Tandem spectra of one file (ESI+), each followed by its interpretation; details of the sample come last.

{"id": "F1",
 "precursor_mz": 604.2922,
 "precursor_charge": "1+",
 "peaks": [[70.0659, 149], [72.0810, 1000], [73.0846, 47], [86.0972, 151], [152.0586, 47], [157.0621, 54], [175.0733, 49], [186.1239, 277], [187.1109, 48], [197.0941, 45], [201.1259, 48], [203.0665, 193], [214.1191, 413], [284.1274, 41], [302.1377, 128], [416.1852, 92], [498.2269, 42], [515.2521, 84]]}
Small ions: 86.0972 C5H12N+, 72.0810 C4H10N+, 70.0659 C4H8N+. Often a marker: 86.0972 (leucine or isoleucine immonium); isomers are possible. Retention 1.3 min.

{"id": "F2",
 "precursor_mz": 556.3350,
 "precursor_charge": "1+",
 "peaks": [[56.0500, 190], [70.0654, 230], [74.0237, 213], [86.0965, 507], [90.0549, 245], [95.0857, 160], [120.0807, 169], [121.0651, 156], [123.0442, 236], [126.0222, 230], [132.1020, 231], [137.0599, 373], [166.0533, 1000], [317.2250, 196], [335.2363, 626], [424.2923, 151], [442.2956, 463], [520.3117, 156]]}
Ion formula probably C29H50NO7S+. A better scan would help confirm this. Estimated probability 0.73. Retention 3.5 min.
Fragment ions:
- 520.3117 = C29H46NO5S+ (2 H2O lost)
- 166.0533 = C5H12NO3S+
- 137.0599 = C8H9O2+
- 132.1020 = C6H14NO2+
- 126.0222 = C2H8NO3S+
- 123.0442 = C7H7O2+
- 121.0651 = C8H9O+
- 120.0807 = C8H10N+
- 95.0857 = C7H11+
- 90.0549 = C3H8NO2+
- 86.0965 = C5H12N+
- 74.0237 = C2H4NO2+
- 70.0654 = C4H8N+
- 56.0500 = C3H6N+

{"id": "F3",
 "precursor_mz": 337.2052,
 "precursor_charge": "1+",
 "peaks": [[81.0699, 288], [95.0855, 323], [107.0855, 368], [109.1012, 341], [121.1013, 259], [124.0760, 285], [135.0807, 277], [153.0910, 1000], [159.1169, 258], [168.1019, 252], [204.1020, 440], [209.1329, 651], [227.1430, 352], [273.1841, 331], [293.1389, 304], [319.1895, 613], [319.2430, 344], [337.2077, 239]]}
Small ions: 159.1169 C12H15+, 121.1013 C9H13+, 109.1012 C8H13+, 107.0855 C8H11+, 95.0855 C7H11+, 81.0699 C6H9+. Retention 3.2 min.

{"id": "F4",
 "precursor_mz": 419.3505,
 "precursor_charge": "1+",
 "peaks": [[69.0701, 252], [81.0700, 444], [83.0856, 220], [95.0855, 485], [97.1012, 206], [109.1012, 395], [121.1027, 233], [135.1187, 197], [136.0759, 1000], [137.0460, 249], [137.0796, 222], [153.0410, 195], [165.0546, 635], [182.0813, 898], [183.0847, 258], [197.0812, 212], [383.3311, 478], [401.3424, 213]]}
Composition C27H47O3+; not identified further. Estimated probability 1.00. Retention 5.4 min.
Fragment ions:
- 401.3424 = C27H45O2+ (H2O lost)
- 383.3311 = C27H43O+ (2 H2O lost)
- 165.0546 = C9H9O3+
- 109.1012 = C8H13+
- 97.1012 = C7H13+
- 95.0855 = C7H11+
- 83.0856 = C6H11+
- 81.0700 = C6H9+
- 69.0701 = C5H9+
Ranked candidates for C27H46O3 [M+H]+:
- 7alpha,25-dihydroxycholesterol, CC(CCCC(C)(C)O)C1CCC2C3C(O)C=C4CC(O)CCC4(C)C3CCC12C 0.17
- CC(CCCC(C)(C)O)C1CCC2C(=CC=C3CC(O)C(C)C(O)C3)CCCC21C 0.04
- 1,25-Dihydroxycholesterol, CC(CCCC(C)(C)O)C1CCC2C3CC=C4CC(O)CC(O)C4(C)C3CCC12C 0.03
- other 0.76

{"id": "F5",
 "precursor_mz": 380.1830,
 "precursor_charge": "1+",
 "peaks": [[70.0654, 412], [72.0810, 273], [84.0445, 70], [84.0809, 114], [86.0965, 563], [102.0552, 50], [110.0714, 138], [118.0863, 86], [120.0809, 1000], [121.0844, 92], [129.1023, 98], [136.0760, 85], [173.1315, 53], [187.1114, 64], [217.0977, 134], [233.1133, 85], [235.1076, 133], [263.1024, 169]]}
Tentatively Phe-Asp-Val, CC(C)C(NC(=O)C(CC(=O)O)NC(=O)C(N)Cc1ccccc1)C(=O)O or a related isomer (C18H25N3O6, [M+H]+). Class: Carboxylic acids and derivatives. Estimated probability 0.66. Retention 2.3 min.
Fragment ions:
- 263.1024 = C13H15N2O4+
- 235.1076 = C12H15N2O3+
- 233.1133 = C9H17N2O5+
- 217.0977 = C12H13N2O2+
- 187.1114 = C13H15O+
- 173.1315 = C13H17+
- 136.0760 = C8H10NO+
- 129.1023 = C6H13N2O+
- 120.0809 = C8H10N+
- 118.0863 = C5H12NO2+
- 110.0714 = C5H8N3+
- 102.0552 = C4H8NO2+
- 86.0965 = C5H12N+
- 84.0809 = C5H10N+
- 84.0445 = C4H6NO+
- 72.0810 = C4H10N+
- 70.0654 = C4H8N+
Ranked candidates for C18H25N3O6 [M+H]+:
- Phe-Asp-Val, CC(C)C(NC(=O)C(CC(=O)O)NC(=O)C(N)Cc1ccccc1)C(=O)O 0.66
- other 0.34

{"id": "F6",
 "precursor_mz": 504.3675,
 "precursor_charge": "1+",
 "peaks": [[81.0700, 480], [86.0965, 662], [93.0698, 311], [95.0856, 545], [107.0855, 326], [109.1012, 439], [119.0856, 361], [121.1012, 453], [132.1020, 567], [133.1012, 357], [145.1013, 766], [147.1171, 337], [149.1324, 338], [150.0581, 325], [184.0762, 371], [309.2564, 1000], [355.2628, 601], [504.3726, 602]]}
Formula candidates: C30H50NO5+ (96% of fragment height). Small ions: 149.1324 C11H17+, 147.1171 C11H15+, 145.1013 C11H13+, 133.1012 C10H13+, 121.1012 C9H13+, 119.0856 C9H11+, 109.1012 C8H13+, 107.0855 C8H11+, 95.0856 C7H11+, 93.0698 C7H9+, 86.0965 C5H12N+, 81.0700 C6H9+. Retention 5.0 min.

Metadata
Species: Mus musculus
Acquired on: Q-Exactive
Preparation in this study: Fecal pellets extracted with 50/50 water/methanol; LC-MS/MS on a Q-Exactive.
Run details: treatment: room air control; setting: On counter; latitude and longitude as deposited: 32.84 N, 117.26 W; dose: 8 weeks; cage: 3; extract: 50/50 water/methanol; material: feces; time: collection 13; genotype: LDLR knockout; medium: high-fat diet
Dataset: Mouse Fecal Metabolites
